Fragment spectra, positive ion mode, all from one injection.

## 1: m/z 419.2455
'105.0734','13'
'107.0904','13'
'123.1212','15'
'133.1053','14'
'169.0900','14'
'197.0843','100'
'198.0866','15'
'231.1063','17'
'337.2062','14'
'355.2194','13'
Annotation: Tentative composition C24H35O6+. A better scan would help confirm this. Much of the strong signal is not assigned to this ion. Retention time: 7.0 min.

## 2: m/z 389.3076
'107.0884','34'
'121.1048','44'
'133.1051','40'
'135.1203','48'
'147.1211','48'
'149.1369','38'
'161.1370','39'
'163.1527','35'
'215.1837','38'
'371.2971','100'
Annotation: The ion is C25H41O3+. A better scan would help confirm this. Much of the strong signal is not assigned to this ion. Retention time: 7.0 min.

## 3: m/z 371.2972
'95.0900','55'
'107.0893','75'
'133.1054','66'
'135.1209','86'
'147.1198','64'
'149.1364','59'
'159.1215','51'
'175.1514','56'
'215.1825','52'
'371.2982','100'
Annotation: Tentative composition C25H39O2+. A better scan would help confirm this. Much of the strong signal is not assigned to this ion. Retention time: 7.0 min.

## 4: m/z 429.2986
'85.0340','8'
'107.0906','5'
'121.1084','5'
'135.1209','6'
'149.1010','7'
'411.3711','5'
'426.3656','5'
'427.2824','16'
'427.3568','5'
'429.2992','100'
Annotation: Tentative composition C25H42NaO4+. A better scan would help confirm this. Retention time: 7.1 min.

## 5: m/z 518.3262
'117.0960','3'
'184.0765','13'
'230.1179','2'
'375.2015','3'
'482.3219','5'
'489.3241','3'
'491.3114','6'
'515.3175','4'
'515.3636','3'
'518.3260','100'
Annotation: Tentatively the lipid LPC 18:3 or its isomer PC O-18:3 (C26H48NO7P, [M+H]+). Retention time: 7.1 min.

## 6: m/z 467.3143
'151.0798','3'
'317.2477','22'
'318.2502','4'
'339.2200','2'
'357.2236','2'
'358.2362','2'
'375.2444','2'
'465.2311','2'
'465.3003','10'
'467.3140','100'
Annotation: Tentative composition C28H44NaO4+. A better scan would help confirm this. Retention time: 7.2 min.

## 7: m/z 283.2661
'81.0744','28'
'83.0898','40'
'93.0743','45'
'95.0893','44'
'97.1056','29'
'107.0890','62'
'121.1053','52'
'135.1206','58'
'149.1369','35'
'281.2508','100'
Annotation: Tentative composition C18H35O2+. Much of the strong signal is not assigned to this ion. Retention time: 7.3 min.

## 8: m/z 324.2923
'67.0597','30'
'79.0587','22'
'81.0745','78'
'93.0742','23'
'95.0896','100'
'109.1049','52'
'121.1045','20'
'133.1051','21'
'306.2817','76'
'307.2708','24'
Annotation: The ion is C20H38NO2+. A better scan would help confirm this. Much of the strong signal is not assigned to this ion. Retention time: 7.3 min.

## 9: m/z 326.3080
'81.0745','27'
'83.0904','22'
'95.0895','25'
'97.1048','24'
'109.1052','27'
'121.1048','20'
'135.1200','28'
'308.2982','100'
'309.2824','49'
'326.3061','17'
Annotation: Tentative composition C20H40NO2+. Much of the strong signal is not assigned to this ion. Retention time: 7.7 min.

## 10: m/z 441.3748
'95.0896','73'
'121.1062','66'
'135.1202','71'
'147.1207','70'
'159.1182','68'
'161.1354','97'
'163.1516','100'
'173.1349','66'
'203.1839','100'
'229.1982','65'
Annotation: The ion is C30H49O2+. A better scan would help confirm this. Much of the strong signal is not assigned to this ion. Retention time: 7.7 min.

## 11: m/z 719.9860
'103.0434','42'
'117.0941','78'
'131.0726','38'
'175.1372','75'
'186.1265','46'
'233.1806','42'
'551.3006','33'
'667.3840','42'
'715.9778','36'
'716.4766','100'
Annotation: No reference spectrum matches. Formula: undetermined. Retention time: 7.9 min.

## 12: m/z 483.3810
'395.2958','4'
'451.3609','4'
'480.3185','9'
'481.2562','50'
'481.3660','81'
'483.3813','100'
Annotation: Tentative composition C30H52NaO3+. A better scan would help confirm this. Retention time: 8.1 min.

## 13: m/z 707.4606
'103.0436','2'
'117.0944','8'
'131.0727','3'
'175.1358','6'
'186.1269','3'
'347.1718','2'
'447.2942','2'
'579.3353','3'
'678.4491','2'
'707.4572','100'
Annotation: Tentative composition C34H68NaO13+. A better scan would help confirm this. Retention time: 8.1 min.

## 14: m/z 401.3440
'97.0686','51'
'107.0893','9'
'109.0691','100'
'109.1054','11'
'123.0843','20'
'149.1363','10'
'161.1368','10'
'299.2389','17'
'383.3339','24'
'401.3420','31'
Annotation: Likely formula C27H44O2 ([M+H]+, ion C27H45O2+). Much of the strong signal is not assigned to this ion. Retention time: 8.2 min.

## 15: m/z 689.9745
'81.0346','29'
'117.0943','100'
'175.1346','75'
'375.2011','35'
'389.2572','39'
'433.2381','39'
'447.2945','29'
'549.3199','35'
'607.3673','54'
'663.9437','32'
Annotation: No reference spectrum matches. Formula: undetermined. Retention time: 8.4 min.

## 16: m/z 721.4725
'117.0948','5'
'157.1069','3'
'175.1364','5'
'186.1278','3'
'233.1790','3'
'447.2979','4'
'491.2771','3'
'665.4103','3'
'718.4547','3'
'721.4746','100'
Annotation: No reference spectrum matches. Formula: undetermined. Mass differences fit C4H8 to 665.4103. Retention time: 8.5 min.

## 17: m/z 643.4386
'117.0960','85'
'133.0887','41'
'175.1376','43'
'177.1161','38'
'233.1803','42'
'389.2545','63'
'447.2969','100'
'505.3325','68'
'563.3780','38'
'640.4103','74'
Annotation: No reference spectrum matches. Formula: undetermined. Retention time: 9.0 min.

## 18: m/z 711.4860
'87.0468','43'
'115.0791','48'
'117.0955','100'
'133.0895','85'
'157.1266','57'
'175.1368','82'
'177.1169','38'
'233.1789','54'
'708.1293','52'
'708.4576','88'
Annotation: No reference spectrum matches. Formula: undetermined. Retention time: 9.2 min.

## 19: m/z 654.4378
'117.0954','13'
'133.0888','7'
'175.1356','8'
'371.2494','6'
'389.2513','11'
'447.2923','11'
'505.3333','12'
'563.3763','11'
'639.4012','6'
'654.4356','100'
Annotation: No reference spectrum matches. Formula: undetermined. Mass differences fit C3H9NO2 to 563.3763. Retention time: 9.4 min.

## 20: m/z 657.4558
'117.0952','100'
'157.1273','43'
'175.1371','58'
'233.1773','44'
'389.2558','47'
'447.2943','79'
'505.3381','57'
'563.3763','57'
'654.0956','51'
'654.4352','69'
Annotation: Tentative composition C34H66NaO10+. This spectrum alone may not be enough to confirm it. Retention time: 9.6 min.

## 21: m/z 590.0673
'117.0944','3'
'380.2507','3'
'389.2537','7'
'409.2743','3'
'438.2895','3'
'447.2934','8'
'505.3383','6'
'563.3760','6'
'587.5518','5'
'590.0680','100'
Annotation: Likely inorganic or metal-containing ion. A better scan would help confirm this. Retention time: 10.1 min.

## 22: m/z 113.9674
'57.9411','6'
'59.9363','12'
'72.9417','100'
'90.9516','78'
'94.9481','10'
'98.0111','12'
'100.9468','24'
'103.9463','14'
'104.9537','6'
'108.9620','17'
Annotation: Likely inorganic or metal-containing ion. Retention time: 12.4 min.

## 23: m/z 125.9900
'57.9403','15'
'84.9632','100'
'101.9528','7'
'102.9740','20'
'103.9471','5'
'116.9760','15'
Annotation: Likely inorganic or metal-containing ion. Retention time: 12.4 min.

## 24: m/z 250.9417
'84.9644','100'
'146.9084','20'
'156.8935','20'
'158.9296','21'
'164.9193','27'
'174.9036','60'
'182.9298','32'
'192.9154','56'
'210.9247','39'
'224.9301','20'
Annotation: Likely inorganic or metal-containing ion. Retention time: 12.5 min.

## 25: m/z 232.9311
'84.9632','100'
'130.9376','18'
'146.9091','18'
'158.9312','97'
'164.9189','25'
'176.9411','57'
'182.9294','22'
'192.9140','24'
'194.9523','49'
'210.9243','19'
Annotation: Likely inorganic or metal-containing ion. Retention time: 12.5 min.

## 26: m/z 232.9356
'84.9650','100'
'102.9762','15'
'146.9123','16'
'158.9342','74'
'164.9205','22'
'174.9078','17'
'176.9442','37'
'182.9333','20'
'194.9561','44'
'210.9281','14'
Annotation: Likely inorganic or metal-containing ion. Retention time: 12.5 min.

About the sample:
Organism or sample type: Mus musculus
Instrument: impact
Preparation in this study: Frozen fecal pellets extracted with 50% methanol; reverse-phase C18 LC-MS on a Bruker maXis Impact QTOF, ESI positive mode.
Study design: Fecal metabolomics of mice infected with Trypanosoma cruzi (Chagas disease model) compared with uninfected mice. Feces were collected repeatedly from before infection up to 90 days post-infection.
Infection phase: post
Material: feces
Extract: 50% methanol
Time: day 21 post-infection
Health: Chagas disease (infected)
Treatment: Trypanosoma cruzi infection (CL+Luc)
Method: LC-MS C18 positive ESI, maXis Impact
Latitude and longitude as deposited: 32.84 N, 117.26 W
